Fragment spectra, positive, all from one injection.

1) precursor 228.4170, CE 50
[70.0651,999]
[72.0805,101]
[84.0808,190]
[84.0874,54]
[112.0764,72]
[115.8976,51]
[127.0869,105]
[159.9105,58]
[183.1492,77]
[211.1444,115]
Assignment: No confident match or formula. Observed at 13.2 min.

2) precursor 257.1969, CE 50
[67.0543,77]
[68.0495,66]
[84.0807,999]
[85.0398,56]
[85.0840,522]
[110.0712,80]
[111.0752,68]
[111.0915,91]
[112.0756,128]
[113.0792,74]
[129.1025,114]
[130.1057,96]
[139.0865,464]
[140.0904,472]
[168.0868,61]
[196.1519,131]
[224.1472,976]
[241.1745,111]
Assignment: Ion formula C12H25N4O2+; adduct and structure open. This ion alone may not settle the call. Some main peaks are unassigned, so the spectrum may be mixed. Observed at 13.3 min.

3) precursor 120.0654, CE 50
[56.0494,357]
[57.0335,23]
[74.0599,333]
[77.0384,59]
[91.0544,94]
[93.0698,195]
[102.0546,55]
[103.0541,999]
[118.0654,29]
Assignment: Ion formula C4H10NO3+; adduct and structure open. Observed at 13.2 min.

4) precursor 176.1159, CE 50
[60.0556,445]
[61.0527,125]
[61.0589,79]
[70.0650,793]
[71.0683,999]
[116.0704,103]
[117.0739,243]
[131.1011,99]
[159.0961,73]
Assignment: Fragments with one fitting formula: 116.0704 C5H10NO2+, 70.0650 C4H8N+. The spectrum may be mixed. Observed at 13.2 min.

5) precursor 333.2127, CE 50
[55.0542,86] = C4H7+
[58.0651,150] = C3H8N+
[60.0444,132] = C2H6NO+
[72.0807,525] = C4H10N+
[84.0807,999] = C5H10N+
[91.0541,264] = C7H7+
[92.0576,105]
[129.1022,566] = C6H13N2O+
[130.0858,225] = C6H12NO2+
[147.1130,151] = C6H15N2O2+
[159.1122,51] = C7H15N2O2+
[216.1350,79]
[226.8122,33]
[234.1452,223] = C9H20N3O4+
[241.2746,40]
[301.9959,34]
Assignment: [M+H]+ of C14H28N4O5; a weak lead is valylseryllysine, CC(C)C(N)C(=O)NC(CO)C(=O)NC(CCCCN)C(=O)O or something close to it. Likely class: Polypeptides. Confidence 0.60. Observed at 13.3 min.
Possible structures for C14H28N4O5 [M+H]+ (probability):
valylseryllysine, CC(C)C(N)C(=O)NC(CO)C(=O)NC(CCCCN)C(=O)O (60%)
none of these (40%)

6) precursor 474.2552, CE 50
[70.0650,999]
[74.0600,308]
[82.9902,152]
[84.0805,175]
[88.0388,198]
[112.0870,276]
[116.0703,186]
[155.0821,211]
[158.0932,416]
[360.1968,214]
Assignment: Fragments with one fitting formula: 116.0703 C5H10NO2+, 112.0870 C5H10N3+, 88.0388 C3H6NO2+, 84.0805 C5H10N+, 74.0600 C3H8NO+, 70.0650 C4H8N+. Observed at 13.2 min.

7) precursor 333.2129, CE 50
[58.0651,203] = C3H8N+
[60.0444,70] = C2H6NO+
[84.0806,999] = C5H10N+
[91.0539,410] = C7H7+
[92.0576,218]
[129.1021,821] = C6H13N2O+
[137.0036,53]
[241.2722,127]
Assignment: [M+H]+ of C14H28N4O5; a weak lead is Ser-Lys-Val, CC(C)C(NC(=O)C(CCCCN)NC(=O)C(N)CO)C(=O)O or something close to it. Likely class: Polypeptides. Confidence 0.56. Observed at 13.2 min.
Possible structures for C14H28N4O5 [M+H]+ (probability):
Ser-Lys-Val, CC(C)C(NC(=O)C(CCCCN)NC(=O)C(N)CO)C(=O)O (56%)
none of these (44%)

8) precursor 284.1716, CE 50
[84.0806,864] = C5H10N+
[86.0962,560] = C5H12N+
[110.0711,999] = C5H8N3+
[156.0768,971] = C6H10N3O2+
Assignment: Likely lysylhistidine, NCCCCC(N)C(=O)NC(Cc1cnc[nH]1)C(=O)O or a close isomer (C12H21N5O3, [M+H]+). Likely class: Carboxylic acids and derivatives. Confidence 0.70. Observed at 13.2 min.
Possible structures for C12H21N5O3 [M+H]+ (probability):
lysylhistidine, NCCCCC(N)C(=O)NC(Cc1cnc[nH]1)C(=O)O (70%)
none of these (30%)

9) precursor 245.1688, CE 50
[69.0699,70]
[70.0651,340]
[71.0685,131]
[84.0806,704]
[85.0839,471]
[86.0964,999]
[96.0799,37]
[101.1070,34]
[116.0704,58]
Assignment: Likely formula C11H21N3O3 ([M+H]+, ion C11H22N3O3+). Likely class: Carboxylic acids and derivatives. The selected precursor is its M+1 isotope peak. Confidence 0.77. The spectrum may be mixed. Observed at 13.2 min.

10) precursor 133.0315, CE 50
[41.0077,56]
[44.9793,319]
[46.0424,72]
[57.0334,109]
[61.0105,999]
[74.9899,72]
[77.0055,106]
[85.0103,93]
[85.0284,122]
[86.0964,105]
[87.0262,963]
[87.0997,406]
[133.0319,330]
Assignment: Neutral losses: CH2O2 to 87.0262, CH4S to 85.0284. Fragments with one fitting formula: 85.0284 C4H5O2+, 57.0334 C3H5O+. Observed at 13.3 min.

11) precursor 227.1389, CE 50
[58.0651,590] = C3H8N+
[70.0648,360] = C4H8N+
[82.0653,376] = C5H8N+
[84.0806,999] = C5H10N+
[110.0709,476]
[153.1394,240] = C9H17N2+
[156.0775,175]
[181.1335,328] = C10H17N2O+
Assignment: Likely formula C11H18N2O3 ([M+H]+, ion C11H19N2O3+). Confidence 0.74. Observed at 13.2 min.

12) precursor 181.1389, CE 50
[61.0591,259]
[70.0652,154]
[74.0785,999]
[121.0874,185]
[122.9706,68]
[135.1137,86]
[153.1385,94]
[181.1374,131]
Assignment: No annotation. Observed at 13.3 min.

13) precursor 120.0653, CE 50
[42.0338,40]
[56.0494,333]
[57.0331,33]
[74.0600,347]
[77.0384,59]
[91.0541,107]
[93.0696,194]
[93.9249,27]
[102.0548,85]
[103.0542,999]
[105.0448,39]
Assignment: Ion formula C4H10NO3+; adduct and structure open. Observed at 13.3 min.

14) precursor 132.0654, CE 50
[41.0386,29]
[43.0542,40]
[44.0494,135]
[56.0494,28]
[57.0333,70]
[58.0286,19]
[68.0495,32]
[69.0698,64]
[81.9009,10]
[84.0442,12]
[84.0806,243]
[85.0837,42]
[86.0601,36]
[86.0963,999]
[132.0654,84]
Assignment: Likely formula C5H9NO3 ([M+H]+, ion C5H10NO3+). Some main peaks are unassigned, so the spectrum may be mixed. The spectrum may be mixed. Observed at 13.3 min.

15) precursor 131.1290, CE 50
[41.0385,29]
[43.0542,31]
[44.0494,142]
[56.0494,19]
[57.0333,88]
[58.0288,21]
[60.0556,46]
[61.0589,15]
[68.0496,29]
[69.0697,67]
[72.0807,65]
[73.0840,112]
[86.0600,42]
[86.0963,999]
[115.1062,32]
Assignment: Likely formula C5H14N4 ([M+H]+, ion C5H15N4+). Observed at 13.2 min.

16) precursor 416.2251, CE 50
[70.0650,999] = C4H8N+
[84.0809,127] = C5H10N+
[266.2028,103]
[416.2231,151] = C16H30N7O6+ precursor
Assignment: Likely formula C16H29N7O6 ([M+H]+, ion C16H30N7O6+). Likely class: Polypeptides. This scan alone may not settle the call. Confidence 0.83. Observed at 13.2 min.

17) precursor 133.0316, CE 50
[44.0494,56]
[44.9792,345] = CHS+
[53.0387,111] = C4H5+
[57.0335,67] = C3H5O+
[58.9950,80] = C2H3S+
[61.0105,842] = C2H5S+
[85.0104,59] = C4H5S+
[85.0284,90] = C4H5O2+
[86.0959,90]
[87.0262,999] = C4H7S+
[87.0996,410]
[105.0367,65] = C4H9OS+
[128.0180,58]
[133.0318,265] = C5H9O2S+ precursor
Assignment: Likely formula C5H8O2S ([M+H]+, ion C5H9O2S+). Confidence 0.73. The spectrum may be mixed. Observed at 13.2 min.
Possible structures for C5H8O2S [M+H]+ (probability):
3-methylsulfanyloxolan-2-one, CSC1CCOC1=O (19%)
none of these (81%)

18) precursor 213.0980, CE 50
[58.0652,26]
[70.0650,25]
[83.0602,130] = C4H7N2+
[93.0448,68] = C5H5N2+
[110.0712,999] = C5H8N3+
[129.1384,18]
[213.0979,25] = C8H13N4O3+ precursor
Assignment: Likely Histidylglycine, NC(Cc1c[nH]cn1)C(=O)NCC(=O)O or a close isomer (C8H12N4O3, [M+H]+). Likely class: Carboxylic acids and derivatives. Confidence 0.70. Observed at 13.2 min.
Possible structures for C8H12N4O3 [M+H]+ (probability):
Histidylglycine, NC(Cc1c[nH]cn1)C(=O)NCC(=O)O (70%)
none of these (30%)

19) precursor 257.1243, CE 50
[56.0493,57] = C3H6N+
[67.0541,67] = C5H7+
[68.0493,50] = C4H6N+
[74.0600,81] = C3H8NO+
[84.0807,999] = C5H10N+
[85.0395,63] = C3H5N2O+
[95.0605,42] = C5H7N2+
[110.0712,543] = C5H8N3+
[111.0916,77] = C6H11N2+
[112.0756,123]
[129.1021,136] = C6H13N2O+
[139.0865,547] = C7H11N2O+
[156.0766,270] = C6H10N3O2+
[167.0789,41]
[168.0894,77]
[195.1489,113]
[223.1440,649]
[240.1707,130]
Assignment: Likely formula C10H16N4O4 ([M+H]+, ion C10H17N4O4+). Likely class: Carboxylic acids and derivatives. This scan alone may not settle the call. Confidence 0.93. The spectrum may be mixed. Observed at 13.2 min.
Possible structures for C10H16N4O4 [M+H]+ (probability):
Thr-His, CC(O)C(N)C(=O)NC(Cc1cnc[nH]1)C(=O)O (21%)
none of these (79%)

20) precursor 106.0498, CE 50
[42.0338,107] = C2H4N+
[60.0444,999] = C2H6NO+
[95.0610,102]
[102.9819,89]
Assignment: Likely formula C3H7NO3 ([M+H]+, ion C3H8NO3+). Likely class: Carboxylic acids and derivatives. Confidence 0.89. Observed at 13.2 min.
Possible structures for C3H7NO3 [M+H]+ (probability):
SERINE, NC(CO)C(=O)O (43%)
none of these (57%)

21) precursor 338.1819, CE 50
[60.0556,195]
[65.0387,61] = C5H5+
[70.0650,999] = C4H8N+
[84.0809,82] = C5H10N+
[112.0868,122] = C5H10N3+
[136.0760,83] = C8H10NO+
[175.1187,163] = C6H15N4O2+
[307.8911,62]
[321.1589,82]
[338.1847,121] = C15H24N5O4+ precursor
Assignment: [M+H]+ of C15H23N5O4; a weak lead is Arginyltyrosine, N=C(N)NCCCC(N)C(=O)NC(Cc1ccc(O)cc1)C(=O)O or something close to it. Likely class: Carboxylic acids and derivatives. Confidence 0.51. Observed at 13.2 min.
Possible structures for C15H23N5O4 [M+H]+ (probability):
Arginyltyrosine, N=C(N)NCCCC(N)C(=O)NC(Cc1ccc(O)cc1)C(=O)O (17%)
Kyotorphin, N=C(N)NCCCC(NC(=O)C(N)Cc1ccc(O)cc1)C(=O)O (10%)
none of these (73%)

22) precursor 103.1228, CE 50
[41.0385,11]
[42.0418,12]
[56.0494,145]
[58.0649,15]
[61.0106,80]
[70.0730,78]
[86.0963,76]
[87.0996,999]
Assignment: Likely formula C5H14N2 ([M+H]+, ion C5H15N2+). Some main peaks are unassigned, so the spectrum may be mixed. Observed at 13.2 min.

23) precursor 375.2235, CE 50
[55.0544,103] = C4H7+
[64.0925,71]
[72.0807,889] = C4H10N+
[84.0445,131] = C4H6NO+
[84.0806,999] = C5H10N+
[102.0548,113] = C4H8NO2+
[129.1020,395] = C6H13N2O+
[130.0863,291] = C6H12NO2+
[135.0185,82]
[147.1130,176] = C6H15N2O2+
[201.1244,170]
[258.1447,180] = C11H20N3O4+
Assignment: [M+H]+ of C16H30N4O6; a weak lead is glutamylvalyllysine, CC(C)C(NC(=O)C(N)CCC(=O)O)C(=O)NC(CCCCN)C(=O)O or something close to it. Confidence 0.52. Observed at 13.2 min.
Possible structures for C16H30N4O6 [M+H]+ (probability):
glutamylvalyllysine, CC(C)C(NC(=O)C(N)CCC(=O)O)C(=O)NC(CCCCN)C(=O)O (34%)
none of these (66%)

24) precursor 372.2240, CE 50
[69.0699,168] = C5H9+
[70.0649,999] = C4H8N+
[84.0806,855] = C5H10N+
[86.0962,736] = C5H12N+
[107.8657,162]
[129.1025,398] = C6H13N2O+
Assignment: Ion formula probably C16H30N5O5+. Confidence 0.52. Observed at 13.2 min.

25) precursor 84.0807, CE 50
[56.0494,216] = C3H6N+
[68.8916,21]
[84.0807,999] = C5H10N+ precursor
Assignment: Likely formula C5H9N ([M+H]+, ion C5H10N+). This scan alone may not settle the call. Confidence 0.78. Observed at 13.2 min.
Possible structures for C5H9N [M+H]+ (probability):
Pentanenitrile, CCCCC#N (35%)
2-Methylbutyronitrile, CCC(C)C#N (7%)
2-ethyl-3-methyl-2H-azirine, CCC1N=C1C (5%)
none of these (53%)

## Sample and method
Source: Escherichia coli
Instrument: Thermo Orbitrap Exploris 240
Time: 4 h
Treatment: untreated growth control
Material: culture supernatant
Strain: clinical isolate
Study: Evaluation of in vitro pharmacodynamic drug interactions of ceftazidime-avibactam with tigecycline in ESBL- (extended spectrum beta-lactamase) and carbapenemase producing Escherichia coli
